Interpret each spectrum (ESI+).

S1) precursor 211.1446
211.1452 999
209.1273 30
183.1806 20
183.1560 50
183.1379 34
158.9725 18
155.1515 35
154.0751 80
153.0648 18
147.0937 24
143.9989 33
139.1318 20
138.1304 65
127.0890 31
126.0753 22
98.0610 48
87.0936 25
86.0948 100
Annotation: Best ion formula, uncertain: C11H19N2O2+. RT = 94 s

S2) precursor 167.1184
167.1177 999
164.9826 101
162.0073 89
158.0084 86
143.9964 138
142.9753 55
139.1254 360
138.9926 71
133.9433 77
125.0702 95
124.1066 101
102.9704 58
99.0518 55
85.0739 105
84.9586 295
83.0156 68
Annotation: Best ion formula, uncertain: C9H15N2O+. A better scan would help confirm this. RT = 97 s

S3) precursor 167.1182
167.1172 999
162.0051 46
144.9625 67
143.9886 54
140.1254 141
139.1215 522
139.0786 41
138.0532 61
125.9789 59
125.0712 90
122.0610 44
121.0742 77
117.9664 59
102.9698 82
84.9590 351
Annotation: Best ion formula, uncertain: C9H15N2O+. A better scan would help confirm this. RT = 98 s

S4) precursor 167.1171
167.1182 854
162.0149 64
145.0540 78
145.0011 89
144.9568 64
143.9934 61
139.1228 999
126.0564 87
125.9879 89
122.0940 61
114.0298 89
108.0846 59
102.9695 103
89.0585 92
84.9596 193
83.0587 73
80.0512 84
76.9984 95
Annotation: Best ion formula, uncertain: C9H15N2O+. A better scan would help confirm this. RT = 103 s.
Peak formulas, by exact mass: 139.1228 C8H15N2+ (loss of CO); 167.1182 C9H15N2O+ (precursor)

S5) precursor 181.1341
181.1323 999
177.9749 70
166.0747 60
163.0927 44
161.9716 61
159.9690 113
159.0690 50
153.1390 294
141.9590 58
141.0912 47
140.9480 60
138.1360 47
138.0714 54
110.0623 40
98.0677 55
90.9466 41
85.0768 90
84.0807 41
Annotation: Best ion formula, uncertain: C10H17N2O+. RT = 104 s

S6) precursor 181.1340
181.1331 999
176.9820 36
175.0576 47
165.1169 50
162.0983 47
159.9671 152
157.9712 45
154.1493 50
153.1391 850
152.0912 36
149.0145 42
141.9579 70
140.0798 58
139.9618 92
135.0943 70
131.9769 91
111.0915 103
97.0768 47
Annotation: Likely formula C10H16N2O ([M+H]+, ion C10H17N2O+). RT = 105 s.
Peak formulas, by exact mass: 97.0768 C5H9N2+ (loss of C5H8O); 111.0915 C6H11N2+ (loss of C4H6O); 153.1391 C9H17N2+ (loss of CO); 181.1331 C10H17N2O+ (precursor)

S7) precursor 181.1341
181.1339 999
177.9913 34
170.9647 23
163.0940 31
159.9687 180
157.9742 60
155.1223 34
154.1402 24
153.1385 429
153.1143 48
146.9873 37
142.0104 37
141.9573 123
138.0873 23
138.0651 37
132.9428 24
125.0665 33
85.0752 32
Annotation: Best ion formula, uncertain: C10H17N2O+. RT = 106 s.
Peak formulas, by exact mass: 85.0752 C4H9N2+ (loss of C6H8O); 153.1385 C9H17N2+ (loss of CO); 181.1339 C10H17N2O+ (precursor)

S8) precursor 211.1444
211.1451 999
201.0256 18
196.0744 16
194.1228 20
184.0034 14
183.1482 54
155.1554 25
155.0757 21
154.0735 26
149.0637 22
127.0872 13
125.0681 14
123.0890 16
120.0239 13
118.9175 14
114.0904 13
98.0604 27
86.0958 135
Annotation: [M+H]+ of C11H18N2O2; a weak lead is Cyclo(proline-leucine), CC(C)CC1NC(=O)C2CCCN2C1=O or something close to it. RT = 109 s.
Ranked candidates for C11H18N2O2 [M+H]+: Cyclo(proline-leucine), CC(C)CC1NC(=O)C2CCCN2C1=O (32%); CCCCC1NC(=O)C2CCCN2C1=O (7%); other (61%)
Peak formulas, by exact mass: 86.0958 C5H12N+; 98.0604 C5H8NO+; 114.0904 C6H12NO+ (loss of C5H7NO); 127.0872 C6H11N2O+ (loss of C5H8O); 154.0735 C7H10N2O2+•; 183.1482 C10H19N2O+ (loss of CO); 211.1451 C11H19N2O2+ (precursor)

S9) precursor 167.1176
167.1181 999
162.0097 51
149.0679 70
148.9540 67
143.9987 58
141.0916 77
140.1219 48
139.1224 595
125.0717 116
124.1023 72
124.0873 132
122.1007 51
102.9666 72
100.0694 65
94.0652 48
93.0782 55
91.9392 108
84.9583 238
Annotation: Likely formula C9H14N2O ([M+H]+, ion C9H15N2O+). RT = 110 s.
Ranked candidates for C9H14N2O [M+H]+: 6-methyl-4,4a,5,6,7,8-hexahydro-2H-cinnolin-3-one, CC1CCC2=NNC(=O)CC2C1 (4%); 3-(diethylamino)-4-ethynylazetidin-2-one, C#CC1NC(=O)C1N(CC)CC (4%); spiro[1-azabicyclo[2.2.1]heptane-7,3'-pyrrolidine]-2'-one, O=C1NCCC12C1CCN2CC1 (3%); other (89%)
Peak formulas, by exact mass: 94.0652 C6H8N+ (loss of C3H7NO); 125.0717 C6H9N2O+ (loss of C3H6); 139.1224 C8H15N2+ (loss of CO); 167.1181 C9H15N2O+ (precursor)

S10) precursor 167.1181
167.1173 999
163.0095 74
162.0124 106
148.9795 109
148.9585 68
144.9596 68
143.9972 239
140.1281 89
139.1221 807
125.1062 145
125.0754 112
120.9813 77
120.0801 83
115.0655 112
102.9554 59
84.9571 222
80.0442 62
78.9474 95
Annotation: Best ion formula, uncertain: C9H15N2O+. RT = 113 s

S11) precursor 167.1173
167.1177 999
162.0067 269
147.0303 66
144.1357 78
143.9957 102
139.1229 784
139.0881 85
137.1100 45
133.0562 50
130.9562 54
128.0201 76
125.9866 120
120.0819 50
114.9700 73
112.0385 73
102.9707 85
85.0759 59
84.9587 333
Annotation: Best ion formula, uncertain: C9H15N2O+. A better scan would help confirm this. RT = 115 s

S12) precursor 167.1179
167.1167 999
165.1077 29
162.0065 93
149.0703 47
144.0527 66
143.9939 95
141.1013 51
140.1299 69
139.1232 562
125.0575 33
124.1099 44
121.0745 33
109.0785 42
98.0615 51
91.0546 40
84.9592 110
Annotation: Best ion formula, uncertain: C9H15N2O+. RT = 118 s.
Peak formulas, by exact mass: 91.0546 C7H7+ (loss of C2H8N2O); 121.0745 C7H9N2+ (loss of C2H6O); 139.1232 C8H15N2+ (loss of CO); 141.1013 C7H13N2O+ (loss of C2H2); 167.1167 C9H15N2O+ (precursor)

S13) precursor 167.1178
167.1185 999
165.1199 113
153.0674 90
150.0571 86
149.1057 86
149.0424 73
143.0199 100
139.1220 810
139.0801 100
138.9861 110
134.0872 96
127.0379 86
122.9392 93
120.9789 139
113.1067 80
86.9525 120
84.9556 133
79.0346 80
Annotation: Likely formula C9H14N2O ([M+H]+, ion C9H15N2O+). RT = 119 s

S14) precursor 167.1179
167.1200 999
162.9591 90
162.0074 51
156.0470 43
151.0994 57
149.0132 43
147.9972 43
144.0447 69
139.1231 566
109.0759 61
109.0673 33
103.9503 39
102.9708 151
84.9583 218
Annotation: Losses from the precursor: CO to 139.1231. RT = 120 s

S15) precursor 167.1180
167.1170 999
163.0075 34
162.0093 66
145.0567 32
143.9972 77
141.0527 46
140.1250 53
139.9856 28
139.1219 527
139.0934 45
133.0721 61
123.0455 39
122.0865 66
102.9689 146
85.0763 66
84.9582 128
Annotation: Best ion formula, uncertain: C9H15N2O+. RT = 121 s

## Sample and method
Organism listed for the study: Homo sapiens
Acquired on: maXis
Material: culture supernatant
Medium: reinforced clostridial medium
Setting: anaerobic
Strain: Parabacteroides merdae CL03T12C32
Extract: SPE, 100% methanol elution
Method: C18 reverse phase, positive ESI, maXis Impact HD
Data set: HMP cultures full set
